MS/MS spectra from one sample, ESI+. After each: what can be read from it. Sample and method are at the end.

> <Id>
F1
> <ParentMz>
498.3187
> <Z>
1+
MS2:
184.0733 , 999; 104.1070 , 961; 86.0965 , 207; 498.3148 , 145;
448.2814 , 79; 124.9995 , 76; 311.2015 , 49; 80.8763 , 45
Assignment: A weak lead: LPC 15:0;O, C23H48NO8P, [M+H]+. Estimated probability 0.88. RT 5.5 min.
Annotated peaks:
- 86.0965: C5H12N+
- 104.1070: C5H14NO+
- 124.9995: C2H6O4P+
- 184.0733: C5H15NO4P+
- 448.2814: C22H43NO6P+
- 498.3148: C23H49NO8P+ precursor

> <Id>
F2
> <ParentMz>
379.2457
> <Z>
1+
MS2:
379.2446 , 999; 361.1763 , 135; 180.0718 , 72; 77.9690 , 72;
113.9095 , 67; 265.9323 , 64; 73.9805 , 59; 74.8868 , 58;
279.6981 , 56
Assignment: Tentative composition C20H36NaO5+. This ion alone may not settle the call. RT 4.9 min.

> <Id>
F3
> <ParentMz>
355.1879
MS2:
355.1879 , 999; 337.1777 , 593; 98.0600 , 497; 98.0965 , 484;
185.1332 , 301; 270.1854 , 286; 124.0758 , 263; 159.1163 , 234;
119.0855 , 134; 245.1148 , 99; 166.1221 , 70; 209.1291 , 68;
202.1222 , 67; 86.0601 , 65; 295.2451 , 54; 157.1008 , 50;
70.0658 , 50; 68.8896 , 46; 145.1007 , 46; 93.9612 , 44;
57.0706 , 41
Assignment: Tentative composition C20H28NaO4+. RT 5.1 min.

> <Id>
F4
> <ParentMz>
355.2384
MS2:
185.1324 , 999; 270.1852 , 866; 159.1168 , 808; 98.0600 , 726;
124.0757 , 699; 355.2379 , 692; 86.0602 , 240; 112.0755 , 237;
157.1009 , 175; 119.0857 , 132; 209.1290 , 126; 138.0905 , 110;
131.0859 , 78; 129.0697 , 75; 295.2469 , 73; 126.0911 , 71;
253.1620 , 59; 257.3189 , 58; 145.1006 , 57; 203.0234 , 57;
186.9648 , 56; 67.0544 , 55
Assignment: Tentative composition C22H31N2O2+. This scan alone may not settle the call. Estimated probability 0.76. RT 4.9 min.
Annotated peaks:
- 67.0544: C5H7+
- 86.0602: C4H8NO+
- 98.0600: C5H8NO+
- 112.0755: C6H10NO+
- 119.0857: C9H11+
- 124.0757: C7H10NO+
- 126.0911: C7H12NO+
- 129.0697: C10H9+
- 131.0859: C10H11+
- 138.0905: C8H12NO+
- 145.1006: C11H13+
- 157.1009: C12H13+
- 159.1168: C12H15+
- 185.1324: C14H17+
- 209.1290: C11H17N2O2+
- 270.1852: C18H24NO+
- 355.2379: C22H31N2O2+ precursor

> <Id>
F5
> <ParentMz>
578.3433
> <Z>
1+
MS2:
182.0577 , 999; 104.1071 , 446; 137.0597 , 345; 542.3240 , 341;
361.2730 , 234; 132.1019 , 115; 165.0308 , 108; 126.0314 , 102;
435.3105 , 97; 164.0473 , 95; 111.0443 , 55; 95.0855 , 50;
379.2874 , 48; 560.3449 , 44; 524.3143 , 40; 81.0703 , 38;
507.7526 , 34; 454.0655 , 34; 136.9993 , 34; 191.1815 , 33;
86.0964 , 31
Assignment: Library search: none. Candidate ion formulas, none certain: C30H48N3O8+, score 0.28. Low-mass fragments fit 137.0597 C8H9O2+, 132.1019 C6H14NO2+, 111.0443 C6H7O2+, 104.1071 C5H14NO+. Commonly read as 104.1071 (choline), though other structures fit. RT 5.5 min.

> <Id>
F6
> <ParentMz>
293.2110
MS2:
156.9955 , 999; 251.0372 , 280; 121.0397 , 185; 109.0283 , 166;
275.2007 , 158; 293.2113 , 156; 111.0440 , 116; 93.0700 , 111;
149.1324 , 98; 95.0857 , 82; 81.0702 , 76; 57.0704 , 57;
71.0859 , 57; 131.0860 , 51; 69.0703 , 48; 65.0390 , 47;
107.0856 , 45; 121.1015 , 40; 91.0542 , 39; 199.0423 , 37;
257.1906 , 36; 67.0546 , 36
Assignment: Ion formula C18H29O3+; adduct and structure open. Much of the strong signal is not assigned to this ion. RT 5.0 min.

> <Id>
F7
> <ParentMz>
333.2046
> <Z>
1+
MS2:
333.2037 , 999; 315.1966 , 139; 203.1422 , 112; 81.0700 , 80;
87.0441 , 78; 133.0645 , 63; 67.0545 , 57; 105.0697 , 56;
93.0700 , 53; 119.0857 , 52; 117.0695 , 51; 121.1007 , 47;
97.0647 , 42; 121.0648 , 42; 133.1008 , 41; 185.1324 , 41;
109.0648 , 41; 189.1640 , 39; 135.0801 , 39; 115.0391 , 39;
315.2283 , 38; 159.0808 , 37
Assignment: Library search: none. No formula scored well. Low-mass fragments fit 135.0801 C9H11O+, 133.1008 C10H13+, 121.1007 C9H13+, 121.0648 C8H9O+, 119.0857 C9H11+, 117.0695 C9H9+, 115.0391 C5H7O3+, 109.0648 C7H9O+, 105.0697 C8H9+, 97.0647 C6H9O+, 93.0700 C7H9+, 87.0441 C4H7O2+, 81.0700 C6H9+, 67.0545 C5H7+. RT 5.6 min.

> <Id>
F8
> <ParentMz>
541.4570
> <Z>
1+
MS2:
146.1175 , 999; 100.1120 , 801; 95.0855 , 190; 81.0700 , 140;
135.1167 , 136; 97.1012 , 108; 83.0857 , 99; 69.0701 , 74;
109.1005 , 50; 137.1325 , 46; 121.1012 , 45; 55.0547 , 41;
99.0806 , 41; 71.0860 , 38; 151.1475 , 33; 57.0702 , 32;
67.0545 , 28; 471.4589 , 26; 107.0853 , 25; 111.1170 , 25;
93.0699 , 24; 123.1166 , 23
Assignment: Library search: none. Candidate ion formulas, none certain: C31H61N2O5+, score 0.83. If C31H61N2O5+: assigned ions: 146.1175 C7H16NO2+, 137.1325 C10H17+, 135.1167 C10H15+, 121.1012 C9H13+, 109.1005 C8H13+, 100.1120 C6H14N+, 99.0806 C6H11O+, 97.1012 C7H13+, 95.0855 C7H11+, 83.0857 C6H11+, 81.0700 C6H9+, 69.0701 C5H9+, 55.0547 C4H7+. RT 5.4 min.

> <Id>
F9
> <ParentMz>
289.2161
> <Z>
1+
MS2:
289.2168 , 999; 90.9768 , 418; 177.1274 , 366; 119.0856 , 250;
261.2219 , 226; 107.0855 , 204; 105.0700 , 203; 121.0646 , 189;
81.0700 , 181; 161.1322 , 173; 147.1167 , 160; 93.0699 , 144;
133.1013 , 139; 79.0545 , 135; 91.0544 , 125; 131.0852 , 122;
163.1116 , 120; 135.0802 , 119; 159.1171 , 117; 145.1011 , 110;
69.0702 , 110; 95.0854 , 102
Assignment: Ion formula C19H29O2+; adduct and structure open. Estimated probability 1.00. RT 5.5 min.
Annotated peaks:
- 69.0702: C5H9+
- 79.0545: C6H7+
- 81.0700: C6H9+
- 91.0544: C7H7+
- 93.0699: C7H9+
- 95.0854: C7H11+
- 105.0700: C8H9+
- 107.0855: C8H11+
- 119.0856: C9H11+
- 121.0646: C8H9O+
- 131.0852: C10H11+
- 133.1013: C10H13+
- 135.0802: C9H11O+
- 145.1011: C11H13+
- 147.1167: C11H15+
- 159.1171: C12H15+
- 161.1322: C12H17+
- 163.1116: C11H15O+
- 177.1274: C12H17O+
- 261.2219: C18H29O+
- 289.2168: C19H29O2+ precursor

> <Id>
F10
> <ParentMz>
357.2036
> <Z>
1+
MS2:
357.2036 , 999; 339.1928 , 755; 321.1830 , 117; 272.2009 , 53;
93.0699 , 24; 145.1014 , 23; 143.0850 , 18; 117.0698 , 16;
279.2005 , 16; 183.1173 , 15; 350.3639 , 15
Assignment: Tentative composition C20H30NaO4+. Estimated probability 0.72. RT 5.1 min.
Annotated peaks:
- 339.1928: C20H28NaO3+
- 357.2036: C20H30NaO4+ precursor

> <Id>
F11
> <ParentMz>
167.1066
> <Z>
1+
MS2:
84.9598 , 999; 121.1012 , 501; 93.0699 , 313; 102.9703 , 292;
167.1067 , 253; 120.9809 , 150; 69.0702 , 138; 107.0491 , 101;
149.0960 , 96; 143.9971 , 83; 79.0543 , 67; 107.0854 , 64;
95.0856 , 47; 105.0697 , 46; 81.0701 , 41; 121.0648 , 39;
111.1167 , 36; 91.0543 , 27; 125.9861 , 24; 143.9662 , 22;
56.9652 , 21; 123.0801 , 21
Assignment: Ion formula C10H15O2+; adduct and structure open. Much of the strong signal is not assigned to this ion. RT 5.4 min.

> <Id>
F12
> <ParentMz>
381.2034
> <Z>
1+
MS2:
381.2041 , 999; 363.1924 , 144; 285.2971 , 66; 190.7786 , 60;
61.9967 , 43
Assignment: Tentative composition C22H30NaO4+. This scan alone may not settle the call. RT 5.2 min.

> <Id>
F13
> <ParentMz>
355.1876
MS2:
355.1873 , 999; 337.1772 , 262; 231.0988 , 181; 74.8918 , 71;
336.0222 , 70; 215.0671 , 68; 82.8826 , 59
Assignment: Tentative composition C20H28NaO4+. This ion alone may not settle the call. Estimated probability 0.83. RT 5.5 min.
Annotated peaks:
- 215.0671: C11H12NaO3+
- 231.0988: C12H16NaO3+
- 337.1772: C20H26NaO3+
- 355.1873: C20H28NaO4+ precursor

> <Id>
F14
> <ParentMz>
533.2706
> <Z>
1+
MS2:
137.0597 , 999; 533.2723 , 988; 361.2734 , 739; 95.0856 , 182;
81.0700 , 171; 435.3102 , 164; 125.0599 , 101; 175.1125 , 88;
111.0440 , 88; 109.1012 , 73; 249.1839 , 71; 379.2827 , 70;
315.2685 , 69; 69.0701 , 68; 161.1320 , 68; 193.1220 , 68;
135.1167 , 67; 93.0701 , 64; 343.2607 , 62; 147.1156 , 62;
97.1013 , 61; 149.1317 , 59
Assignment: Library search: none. Candidate ion formulas, none certain: C27H42N4O3PS+, score 0.20. Low-mass fragments fit 161.1320 C12H17+, 137.0597 C8H9O2+, 135.1167 C10H15+, 125.0599 C7H9O2+, 111.0440 C6H7O2+, 109.1012 C8H13+, 97.1013 C7H13+, 95.0856 C7H11+, 93.0701 C7H9+, 81.0700 C6H9+, 69.0701 C5H9+. RT 5.7 min.

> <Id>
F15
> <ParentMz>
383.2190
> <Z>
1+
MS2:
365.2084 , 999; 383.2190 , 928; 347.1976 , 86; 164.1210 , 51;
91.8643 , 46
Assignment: [M+Na]+ of C22H32O4; best candidate, uncertain: Iloprost, CC#CCC(C)C(O)C=CC1C(O)CC2CC(=CCCCC(=O)O)CC21. This scan alone may not settle the call. Estimated probability 0.63. RT 5.6 min.
Ranked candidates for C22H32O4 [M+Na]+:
- Iloprost, CC#CCC(C)C(O)C=CC1C(O)CC2CC(=CCCCC(=O)O)CC21, p=0.63
- O=C(O)CCCC=C1CC2CC(O)C(C#CC(O)C3CCCCC3)C2C1, p=0.10
- CC#CCC(C)CC=C(O)C1C(O)CC2C=C(CCCCC(=O)O)CC21, p=0.04
- O=C(O)CCCC=C1CC2C1CCC(O)C2C#CCC1(O)CCCCC1, p=0.04
- something else, p=0.19
Annotated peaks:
- 365.2084: C22H30NaO3+
- 383.2190: C22H32NaO4+ precursor

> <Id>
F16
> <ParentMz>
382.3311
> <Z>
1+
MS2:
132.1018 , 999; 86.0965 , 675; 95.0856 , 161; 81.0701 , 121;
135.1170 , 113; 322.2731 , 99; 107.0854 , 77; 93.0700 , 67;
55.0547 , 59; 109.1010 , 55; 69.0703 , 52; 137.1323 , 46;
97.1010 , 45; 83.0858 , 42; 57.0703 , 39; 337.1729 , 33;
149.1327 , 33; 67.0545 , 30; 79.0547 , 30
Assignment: Likely formula C23H43NO3 ([M+H]+, ion C23H44NO3+). Estimated probability 0.93. RT 5.0 min.
Annotated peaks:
- 55.0547: C4H7+
- 69.0703: C5H9+
- 81.0701: C6H9+
- 83.0858: C6H11+
- 86.0965: C5H12N+
- 93.0700: C7H9+
- 95.0856: C7H11+
- 97.1010: C7H13+
- 107.0854: C8H11+
- 109.1010: C8H13+
- 132.1018: C6H14NO2+
- 135.1170: C10H15+
- 137.1323: C10H17+
- 322.2731: C20H36NO2+

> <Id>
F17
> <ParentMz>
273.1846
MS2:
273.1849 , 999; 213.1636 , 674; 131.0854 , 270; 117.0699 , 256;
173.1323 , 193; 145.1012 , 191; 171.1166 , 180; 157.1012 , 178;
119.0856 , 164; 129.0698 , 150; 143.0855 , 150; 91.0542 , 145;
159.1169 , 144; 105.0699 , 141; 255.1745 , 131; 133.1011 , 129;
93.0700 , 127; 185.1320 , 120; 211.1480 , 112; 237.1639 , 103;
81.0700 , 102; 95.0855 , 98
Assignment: A weak lead: FA 18:5;O, C18H26O3, [M+H-H2O]+. Estimated probability 0.52. RT 5.6 min.
Annotated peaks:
- 81.0700: C6H9+
- 91.0542: C7H7+
- 93.0700: C7H9+
- 95.0855: C7H11+
- 105.0699: C8H9+
- 117.0699: C9H9+
- 119.0856: C9H11+
- 129.0698: C10H9+
- 131.0854: C10H11+
- 133.1011: C10H13+
- 143.0855: C11H11+
- 145.1012: C11H13+
- 157.1012: C12H13+
- 159.1169: C12H15+
- 171.1166: C13H15+
- 173.1323: C13H17+
- 185.1320: C14H17+
- 211.1480: C16H19+
- 213.1636: C16H21+
- 237.1639: C18H21+
- 255.1745: C18H23O+
- 273.1849: C18H25O2+ precursor

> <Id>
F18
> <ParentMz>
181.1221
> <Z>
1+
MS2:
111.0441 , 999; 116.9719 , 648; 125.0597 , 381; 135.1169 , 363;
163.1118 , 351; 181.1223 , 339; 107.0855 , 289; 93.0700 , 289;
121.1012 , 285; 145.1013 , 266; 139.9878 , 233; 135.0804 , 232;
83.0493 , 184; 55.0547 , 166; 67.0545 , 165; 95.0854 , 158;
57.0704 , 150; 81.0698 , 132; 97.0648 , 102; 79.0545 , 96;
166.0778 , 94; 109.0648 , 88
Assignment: Likely formula C11H16O2 ([M+H]+, ion C11H17O2+). Estimated probability 0.84. RT 5.7 min.
Annotated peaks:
- 55.0547: C4H7+
- 57.0704: C4H9+
- 67.0545: C5H7+
- 79.0545: C6H7+
- 81.0698: C6H9+
- 83.0493: C5H7O+
- 93.0700: C7H9+
- 95.0854: C7H11+
- 97.0648: C6H9O+
- 107.0855: C8H11+
- 109.0648: C7H9O+
- 111.0441: C6H7O2+
- 121.1012: C9H13+
- 125.0597: C7H9O2+
- 135.0804: C9H11O+
- 135.1169: C10H15+
- 145.1013: C11H13+
- 163.1118: C11H15O+
- 181.1223: C11H17O2+ precursor

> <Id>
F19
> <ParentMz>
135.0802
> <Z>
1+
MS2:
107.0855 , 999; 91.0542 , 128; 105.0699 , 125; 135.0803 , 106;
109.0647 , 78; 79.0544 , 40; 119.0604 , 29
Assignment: Likely formula C9H10O ([M+H]+, ion C9H11O+). Class: Benzene and substituted derivatives. Estimated probability 0.88. RT 5.6 min.
Ranked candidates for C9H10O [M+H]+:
- 3,4-Dimethylbenzaldehyde, Cc1ccc(C=O)cc1C, p=0.15
- 2,4-Dimethylbenzaldehyde, Cc1ccc(C=O)c(C)c1, p=0.07
- 3,5-Dimethylbenzaldehyde, Cc1cc(C)cc(C=O)c1, p=0.04
- something else, p=0.74
Annotated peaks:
- 79.0544: C6H7+
- 91.0542: C7H7+
- 105.0699: C8H9+
- 107.0855: C8H11+
- 109.0647: C7H9O+
- 135.0803: C9H11O+ precursor

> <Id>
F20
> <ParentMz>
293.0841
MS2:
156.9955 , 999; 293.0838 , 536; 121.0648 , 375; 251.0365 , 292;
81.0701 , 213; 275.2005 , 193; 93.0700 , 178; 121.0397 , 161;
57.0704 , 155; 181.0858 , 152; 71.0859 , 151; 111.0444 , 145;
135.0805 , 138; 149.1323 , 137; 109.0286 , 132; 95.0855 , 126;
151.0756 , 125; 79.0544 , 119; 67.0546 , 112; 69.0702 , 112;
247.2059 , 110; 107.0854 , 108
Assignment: Likely formula C15H16O4S ([M+H]+, ion C15H17O4S+). Estimated probability 0.78. RT 5.0 min.
Ranked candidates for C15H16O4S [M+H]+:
- 4-((4-Isopropoxyphenyl)sulfonyl)phenol, CC(C)Oc1ccc(S(=O)(=O)c2ccc(O)cc2)cc1, p=0.35
- 4-(4-hydroxyphenyl)sulfonyl-2-propan-2-ylphenol, CC(C)c1cc(S(=O)(=O)c2ccc(O)cc2)ccc1O, p=0.10
- 4-(4-hydroxyphenyl)sulfonyl-3-propan-2-ylphenol, CC(C)c1cc(O)ccc1S(=O)(=O)c1ccc(O)cc1, p=0.05
- something else, p=0.50
Annotated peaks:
- 57.0704: C4H9+
- 67.0546: C5H7+
- 69.0702: C5H9+
- 71.0859: C5H11+
- 79.0544: C6H7+
- 81.0701: C6H9+
- 93.0700: C7H9+
- 95.0855: C7H11+
- 107.0854: C8H11+
- 109.0286: C6H5O2+
- 111.0444: C6H7O2+
- 121.0648: C8H9O+
- 135.0805: C9H11O+
- 151.0756: C9H11O2+
- 156.9955: C6H5O3S+
- 181.0858: C10H13O3+
- 251.0365: C12H11O4S+
- 293.0838: C15H17O4S+ precursor

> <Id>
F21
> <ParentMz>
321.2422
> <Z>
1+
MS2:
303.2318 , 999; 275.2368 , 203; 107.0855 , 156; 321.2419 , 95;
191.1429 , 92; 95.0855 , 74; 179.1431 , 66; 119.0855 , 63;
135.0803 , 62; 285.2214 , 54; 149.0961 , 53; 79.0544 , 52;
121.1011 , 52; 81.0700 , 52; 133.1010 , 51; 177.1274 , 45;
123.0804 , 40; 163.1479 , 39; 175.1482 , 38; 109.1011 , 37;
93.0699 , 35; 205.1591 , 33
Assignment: Tentatively 12,15-Epoxy-13,14-dimethyloctadeca-12,14,16-trienoic acid, CC=Cc1oc(CCCCCCCCCCC(=O)O)c(C)c1C or a related isomer (C20H32O3, [M+H]+). Estimated probability 0.56. RT 5.3 min.
Ranked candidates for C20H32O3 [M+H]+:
- 12,15-Epoxy-13,14-dimethyloctadeca-12,14,16-trienoic acid, CC=Cc1oc(CCCCCCCCCCC(=O)O)c(C)c1C, p=0.56
- 6-Oxocativic acid, CC1=CC(=O)C2C(C)(C)CCCC2(C)C1CCC(C)CC(=O)O, p=0.06
- something else, p=0.38
Annotated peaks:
- 79.0544: C6H7+
- 81.0700: C6H9+
- 95.0855: C7H11+
- 107.0855: C8H11+
- 119.0855: C9H11+
- 121.1011: C9H13+
- 123.0804: C8H11O+
- 133.1010: C10H13+
- 135.0803: C9H11O+
- 149.0961: C10H13O+
- 177.1274: C12H17O+
- 179.1431: C12H19O+
- 191.1429: C13H19O+
- 275.2368: C19H31O+
- 285.2214: C20H29O+
- 303.2318: C20H31O2+
- 321.2419: C20H33O3+ precursor

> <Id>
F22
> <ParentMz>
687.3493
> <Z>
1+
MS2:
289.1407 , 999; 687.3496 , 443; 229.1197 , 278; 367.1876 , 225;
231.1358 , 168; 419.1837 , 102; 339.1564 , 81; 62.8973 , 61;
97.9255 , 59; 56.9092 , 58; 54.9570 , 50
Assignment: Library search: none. Candidate ion formulas, none certain: C39H52NaO9+, score 0.29. RT 5.8 min.

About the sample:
Source given for the study: environmental samples
Mass spectrometer: Q Exactive
Study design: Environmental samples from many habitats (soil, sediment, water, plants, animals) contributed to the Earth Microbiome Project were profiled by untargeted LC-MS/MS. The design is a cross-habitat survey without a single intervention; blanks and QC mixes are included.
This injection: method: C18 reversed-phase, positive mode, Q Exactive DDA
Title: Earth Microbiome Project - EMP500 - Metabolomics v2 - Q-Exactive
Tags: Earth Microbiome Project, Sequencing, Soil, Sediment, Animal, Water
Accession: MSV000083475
